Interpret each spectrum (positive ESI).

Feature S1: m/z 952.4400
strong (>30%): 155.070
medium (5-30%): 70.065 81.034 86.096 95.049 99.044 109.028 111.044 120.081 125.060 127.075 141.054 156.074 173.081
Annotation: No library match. No formula scored well. Fragments with one fitting formula: 173.081 C8H13O4+, 155.070 C8H11O3+, 141.054 C7H9O3+, 127.075 C7H11O2+, 125.060 C7H9O2+, 120.081 C8H10N+, 111.044 C6H7O2+, 109.028 C6H5O2+, 99.044 C5H7O2+, 95.049 C6H7O+, 86.096 C5H12N+, 81.034 C5H5O+, 70.065 C4H8N+. Retention 305 s.

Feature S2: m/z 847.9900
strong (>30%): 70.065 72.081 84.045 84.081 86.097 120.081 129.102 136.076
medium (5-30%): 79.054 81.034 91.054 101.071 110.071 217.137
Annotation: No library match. No formula scored well. Fragments with one fitting formula: 136.076 C8H10NO+, 129.102 C6H13N2O+, 120.081 C8H10N+, 110.071 C5H8N3+, 101.071 C4H9N2O+, 91.054 C7H7+, 86.097 C5H12N+, 84.081 C5H10N+, 84.045 C4H6NO+, 81.034 C5H5O+, 79.054 C6H7+, 72.081 C4H10N+, 70.065 C4H8N+. Retention 268 s.

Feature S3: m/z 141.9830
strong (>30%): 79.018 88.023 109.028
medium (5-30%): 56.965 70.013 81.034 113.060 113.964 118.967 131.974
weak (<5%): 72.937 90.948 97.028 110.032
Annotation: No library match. No formula scored well. Fragments with one fitting formula: 79.018 C5H3O+. Retention 375 s.

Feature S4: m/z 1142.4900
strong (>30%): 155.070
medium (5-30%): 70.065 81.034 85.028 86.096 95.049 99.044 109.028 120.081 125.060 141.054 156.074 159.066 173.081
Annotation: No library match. No formula scored well. Fragments with one fitting formula: 173.081 C8H13O4+, 159.066 C7H11O4+, 155.070 C8H11O3+, 141.054 C7H9O3+, 125.060 C7H9O2+, 120.081 C8H10N+, 109.028 C6H5O2+, 99.044 C5H7O2+, 95.049 C6H7O+, 86.096 C5H12N+, 85.028 C4H5O2+, 81.034 C5H5O+, 70.065 C4H8N+. Retention 294 s.

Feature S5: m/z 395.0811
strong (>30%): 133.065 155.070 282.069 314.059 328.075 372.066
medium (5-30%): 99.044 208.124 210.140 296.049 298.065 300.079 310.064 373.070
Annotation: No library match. No formula scored well. Fragments with one fitting formula: 155.070 C8H11O3+, 99.044 C5H7O2+. Retention 248 s.

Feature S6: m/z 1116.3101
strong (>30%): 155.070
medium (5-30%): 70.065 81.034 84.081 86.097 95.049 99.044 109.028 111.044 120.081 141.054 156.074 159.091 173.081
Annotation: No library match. No formula scored well. Fragments with one fitting formula: 173.081 C8H13O4+, 159.091 C10H11N2+, 155.070 C8H11O3+, 141.054 C7H9O3+, 120.081 C8H10N+, 111.044 C6H7O2+, 109.028 C6H5O2+, 99.044 C5H7O2+, 95.049 C6H7O+, 86.097 C5H12N+, 84.081 C5H10N+, 81.034 C5H5O+, 70.065 C4H8N+. Retention 302 s.

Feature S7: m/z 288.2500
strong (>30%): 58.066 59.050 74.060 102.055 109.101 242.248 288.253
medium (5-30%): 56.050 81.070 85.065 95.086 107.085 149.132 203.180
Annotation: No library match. No formula scored well. Fragments with one fitting formula: 85.065 C5H9O+, 81.070 C6H9+, 74.060 C3H8NO+, 59.050 C3H7O+, 58.066 C3H8N+, 56.050 C3H6N+. Retention 326 s.

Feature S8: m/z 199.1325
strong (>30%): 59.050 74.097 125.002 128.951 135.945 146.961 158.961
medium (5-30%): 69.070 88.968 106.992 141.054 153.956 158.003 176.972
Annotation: Best ion formula, uncertain: C11H19O3+. Much of the strong signal is not assigned to this ion. Retention 249 s.

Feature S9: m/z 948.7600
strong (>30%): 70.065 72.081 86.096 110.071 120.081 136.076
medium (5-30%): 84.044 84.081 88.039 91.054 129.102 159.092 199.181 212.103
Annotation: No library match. No formula scored well. Fragments with one fitting formula: 159.092 C10H11N2+, 136.076 C8H10NO+, 129.102 C6H13N2O+, 120.081 C8H10N+, 110.071 C5H8N3+, 91.054 C7H7+, 88.039 C3H6NO2+, 86.096 C5H12N+, 84.081 C5H10N+, 84.044 C4H6NO+, 72.081 C4H10N+, 70.065 C4H8N+. Retention 282 s.

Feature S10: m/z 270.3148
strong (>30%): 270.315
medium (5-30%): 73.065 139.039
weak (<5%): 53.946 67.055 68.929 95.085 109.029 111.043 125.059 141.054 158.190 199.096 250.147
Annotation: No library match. No formula scored well. Fragments with one fitting formula: 158.190 C10H24N+, 67.055 C5H7+. Retention 348 s.

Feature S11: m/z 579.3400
strong (>30%): 89.060 [C4H9O2+] 121.065 [C8H9O+] 133.086 [C6H13O3+]
medium (5-30%): 73.029 [C3H5O2+] 87.044 [C4H7O2+] 91.054 [C7H7+] 93.070 [C7H9+] 95.049 [C6H7O+] 165.091 [C10H13O2+] 317.679 383.040 391.447 519.215 527.575
Annotation: [M+H]+ of C28H50O12; best candidate, uncertain: OCCOCCOCCOCCOCCOCCOCCOCCOCCOCCOCCOc1ccccc1. Class: Phenol ethers. Confidence 0.67. Retention 254 s.
Ranked candidates for C28H50O12 [M+H]+: OCCOCCOCCOCCOCCOCCOCCOCCOCCOCCOCCOc1ccccc1: 0.67; something else: 0.33

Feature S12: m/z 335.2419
strong (>30%): 89.060 [C4H9O2+] 149.132 [C11H17+] 211.169
medium (5-30%): 69.070 [C5H9+] 81.070 [C6H9+] 83.086 [C6H11+] 91.928 99.081 [C6H11O+] 107.086 [C8H11+] 111.080 [C7H11O+] 151.096 [C6H15O4+] 167.143 [C11H19O+] 229.179 [C13H25O3+] 317.234
Annotation: Best ion formula, uncertain: C17H35O6+. This ion alone may not settle the call. Confidence 0.90. Retention 276 s.

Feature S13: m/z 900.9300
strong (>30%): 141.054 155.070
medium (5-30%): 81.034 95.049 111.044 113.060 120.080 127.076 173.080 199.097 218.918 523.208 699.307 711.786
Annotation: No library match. No formula scored well. Fragments with one fitting formula: 155.070 C8H11O3+, 141.054 C7H9O3+, 127.076 C7H11O2+, 120.080 C8H10N+, 113.060 C6H9O2+, 111.044 C6H7O2+, 95.049 C6H7O+, 81.034 C5H5O+. Retention 328 s.

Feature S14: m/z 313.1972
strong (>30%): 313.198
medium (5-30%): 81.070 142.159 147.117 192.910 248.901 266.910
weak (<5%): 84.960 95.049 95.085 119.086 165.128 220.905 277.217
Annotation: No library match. No formula scored well. Fragments with one fitting formula: 147.117 C11H15+, 119.086 C9H11+, 95.085 C7H11+, 95.049 C6H7O+, 81.070 C6H9+. Retention 272 s.

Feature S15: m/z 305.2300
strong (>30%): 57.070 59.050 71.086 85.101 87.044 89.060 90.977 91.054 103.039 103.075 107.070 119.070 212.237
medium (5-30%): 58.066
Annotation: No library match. No formula scored well. Fragments with one fitting formula: 103.075 C5H11O2+, 103.039 C4H7O3+, 91.054 C7H7+, 89.060 C4H9O2+, 87.044 C4H7O2+, 85.101 C6H13+, 71.086 C5H11+, 59.050 C3H7O+, 58.066 C3H8N+, 57.070 C4H9+. Retention 362 s.

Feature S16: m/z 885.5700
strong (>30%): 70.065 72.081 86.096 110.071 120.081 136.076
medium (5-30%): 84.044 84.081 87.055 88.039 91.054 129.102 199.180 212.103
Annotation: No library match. No formula scored well. Fragments with one fitting formula: 136.076 C8H10NO+, 129.102 C6H13N2O+, 120.081 C8H10N+, 110.071 C5H8N3+, 91.054 C7H7+, 88.039 C3H6NO2+, 87.055 C3H7N2O+, 86.096 C5H12N+, 84.081 C5H10N+, 84.044 C4H6NO+, 72.081 C4H10N+, 70.065 C4H8N+. Retention 269 s.

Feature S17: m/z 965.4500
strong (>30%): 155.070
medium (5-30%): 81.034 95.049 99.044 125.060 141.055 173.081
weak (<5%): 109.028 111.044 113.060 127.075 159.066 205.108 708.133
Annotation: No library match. No formula scored well. Fragments with one fitting formula: 155.070 C8H11O3+, 141.055 C7H9O3+, 125.060 C7H9O2+, 99.044 C5H7O2+, 95.049 C6H7O+, 81.034 C5H5O+. Retention 369 s.

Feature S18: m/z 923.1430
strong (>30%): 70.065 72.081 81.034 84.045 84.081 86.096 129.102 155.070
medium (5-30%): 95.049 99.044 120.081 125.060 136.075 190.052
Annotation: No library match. No formula scored well. Fragments with one fitting formula: 155.070 C8H11O3+, 136.075 C8H10NO+, 129.102 C6H13N2O+, 125.060 C7H9O2+, 120.081 C8H10N+, 99.044 C5H7O2+, 95.049 C6H7O+, 86.096 C5H12N+, 84.081 C5H10N+, 84.045 C4H6NO+, 81.034 C5H5O+, 72.081 C4H10N+, 70.065 C4H8N+. Retention 254 s.

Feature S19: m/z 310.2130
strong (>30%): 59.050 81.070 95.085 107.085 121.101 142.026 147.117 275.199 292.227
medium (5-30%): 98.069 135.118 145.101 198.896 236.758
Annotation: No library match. No formula scored well. Fragments with one fitting formula: 147.117 C11H15+, 145.101 C11H13+, 121.101 C9H13+, 107.085 C8H11+, 95.085 C7H11+, 81.070 C6H9+, 59.050 C3H7O+. Retention 293 s.

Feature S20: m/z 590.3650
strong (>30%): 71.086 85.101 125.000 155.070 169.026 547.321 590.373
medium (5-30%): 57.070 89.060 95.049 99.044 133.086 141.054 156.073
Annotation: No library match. No formula scored well. Fragments with one fitting formula: 155.070 C8H11O3+, 133.086 C6H13O3+, 99.044 C5H7O2+, 95.049 C6H7O+, 89.060 C4H9O2+, 85.101 C6H13+, 71.086 C5H11+, 57.070 C4H9+. Retention 307 s.

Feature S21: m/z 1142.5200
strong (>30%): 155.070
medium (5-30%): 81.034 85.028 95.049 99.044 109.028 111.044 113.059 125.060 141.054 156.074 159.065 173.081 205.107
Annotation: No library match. No formula scored well. Fragments with one fitting formula: 173.081 C8H13O4+, 159.065 C7H11O4+, 155.070 C8H11O3+, 141.054 C7H9O3+, 125.060 C7H9O2+, 113.059 C6H9O2+, 111.044 C6H7O2+, 109.028 C6H5O2+, 99.044 C5H7O2+, 95.049 C6H7O+, 85.028 C4H5O2+, 81.034 C5H5O+. Retention 310 s.

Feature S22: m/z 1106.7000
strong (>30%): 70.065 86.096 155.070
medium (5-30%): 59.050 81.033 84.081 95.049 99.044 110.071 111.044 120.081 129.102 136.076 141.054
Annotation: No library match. No formula scored well. Fragments with one fitting formula: 155.070 C8H11O3+, 141.054 C7H9O3+, 136.076 C8H10NO+, 129.102 C6H13N2O+, 120.081 C8H10N+, 111.044 C6H7O2+, 110.071 C5H8N3+, 99.044 C5H7O2+, 95.049 C6H7O+, 86.096 C5H12N+, 84.081 C5H10N+, 81.033 C5H5O+, 70.065 C4H8N+, 59.050 C3H7O+. Retention 337 s.

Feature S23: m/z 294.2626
strong (>30%): 71.086 [C5H11+] 89.060 133.086 151.097 [C6H15O4+]
medium (5-30%): 57.070 [C4H9+] 59.049 [C3H7O+] 67.055 [C5H7+] 85.101 [C6H13+] 86.105 95.085 [C7H11+] 99.044 [C5H7O2+] 121.101 [C9H13+] 277.238 [C15H33O4+ (loss of NH3)]
weak (<5%): 57.940
Annotation: [M+NH4]+ of C15H32O4; best candidate, uncertain: 2-[2-(2-nonoxyethoxy)ethoxy]ethanol, CCCCCCCCCOCCOCCOCCO. Confidence 0.52. Retention 347 s.
Ranked candidates for C15H32O4 [M+NH4]+: 2-[2-(2-nonoxyethoxy)ethoxy]ethanol, CCCCCCCCCOCCOCCOCCO: 0.52; 2-[2-[2-(7-methyloctoxy)ethoxy]ethoxy]ethanol, CC(C)CCCCCCOCCOCCOCCO: 0.03; something else: 0.45

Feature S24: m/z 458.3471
strong (>30%): 71.086 [C5H11+] 85.101 [C6H13+] 89.060 121.065 [C8H9O+] 133.086 165.091 [C10H13O2+] 315.180 [C16H27O6+]
medium (5-30%): 57.070 [C4H9+] 135.081 [C9H11O+] 177.112 209.118 [C12H17O3+] 247.206 [C17H27O+] 291.231 441.324
Annotation: [M+NH4]+ of C25H44O6; a weak lead is CCCCCCCCCc1ccc(OCCOCCOCCOCCOCCO)cc1 or something close to it. Class: Benzene and substituted derivatives. Confidence 0.51. Retention 407 s.
Ranked candidates for C25H44O6 [M+NH4]+: CCCCCCC(C)(C)c1ccc(OCCOCCOCCOCCOCCO)cc1: 0.28; CCCCCCCCCc1ccc(OCCOCCOCCOCCOCCO)cc1: 0.14; something else: 0.58

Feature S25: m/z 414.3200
strong (>30%): 89.060 121.065 [C8H9O+] 133.086 165.091 [C10H13O2+] 271.154 [C14H23O5+]
medium (5-30%): 57.070 [C4H9+] 71.086 [C5H11+] 85.101 [C6H13+] 102.928 209.117 [C12H17O3+] 244.725 323.147 343.915
Annotation: [M+NH4]+ of C23H40O5; a weak lead is nonoxynol 4, CCCCCCCCCc1ccc(OCCOCCOCCOCCO)cc1 or something close to it. Confidence 0.51. Retention 406 s.
Ranked candidates for C23H40O5 [M+NH4]+: CCCCCCC(C)(C)c1ccc(OCCOCCOCCOCCO)cc1: 0.30; nonoxynol 4, CCCCCCCCCc1ccc(OCCOCCOCCOCCO)cc1: 0.19; something else: 0.51

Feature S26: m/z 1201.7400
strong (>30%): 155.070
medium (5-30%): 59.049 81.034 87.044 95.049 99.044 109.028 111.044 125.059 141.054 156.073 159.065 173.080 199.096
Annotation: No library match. No formula scored well. Fragments with one fitting formula: 159.065 C7H11O4+, 155.070 C8H11O3+, 141.054 C7H9O3+, 125.059 C7H9O2+, 111.044 C6H7O2+, 109.028 C6H5O2+, 99.044 C5H7O2+, 95.049 C6H7O+, 87.044 C4H7O2+, 81.034 C5H5O+, 59.049 C3H7O+. Retention 333 s.

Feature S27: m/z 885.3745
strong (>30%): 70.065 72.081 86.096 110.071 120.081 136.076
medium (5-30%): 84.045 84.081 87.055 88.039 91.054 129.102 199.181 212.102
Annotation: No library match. No formula scored well. Fragments with one fitting formula: 136.076 C8H10NO+, 129.102 C6H13N2O+, 120.081 C8H10N+, 110.071 C5H8N3+, 91.054 C7H7+, 88.039 C3H6NO2+, 87.055 C3H7N2O+, 86.096 C5H12N+, 84.081 C5H10N+, 84.045 C4H6NO+, 72.081 C4H10N+, 70.065 C4H8N+. Retention 270 s.

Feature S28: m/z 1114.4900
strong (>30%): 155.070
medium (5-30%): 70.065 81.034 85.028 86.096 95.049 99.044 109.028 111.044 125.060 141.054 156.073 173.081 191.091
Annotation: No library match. No formula scored well. Fragments with one fitting formula: 155.070 C8H11O3+, 141.054 C7H9O3+, 125.060 C7H9O2+, 111.044 C6H7O2+, 109.028 C6H5O2+, 99.044 C5H7O2+, 95.049 C6H7O+, 86.096 C5H12N+, 85.028 C4H5O2+, 81.034 C5H5O+, 70.065 C4H8N+. Retention 311 s.

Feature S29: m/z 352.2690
strong (>30%): 89.060 [C4H9O2+] 149.132 [C11H17+] 211.169 317.232 [C17H33O5+ (loss of H2O + NH3)]
medium (5-30%): 69.070 [C5H9+] 81.070 [C6H9+] 83.086 [C6H11+] 93.070 [C7H9+] 97.065 [C6H9O+] 107.085 [C8H11+] 133.086 [C6H13O3+] 151.096 [C6H15O4+] 167.143 [C11H19O+] 229.180
Annotation: Likely formula C17H34O6 ([M+NH4]+, ion C17H38NO6+). Class: Fatty Acyls. Confidence 0.99. Retention 275 s.
Ranked candidates for C17H34O6 [M+NH4]+: O=C(CCCCCCCCCCO)OCCOCCOCCO (in silico): 0.12; something else: 0.88

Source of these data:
Organism: Homo sapiens
Instrument: Q Exactive
Study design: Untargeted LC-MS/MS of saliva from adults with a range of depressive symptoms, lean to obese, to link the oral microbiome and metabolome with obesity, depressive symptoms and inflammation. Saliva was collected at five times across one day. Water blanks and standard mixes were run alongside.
This injection: time: 19:00 h; extract: 80% methanol; material: saliva
Data set: SEED - Saliva Dataset
Tags: saliva, human, SEED
Accession: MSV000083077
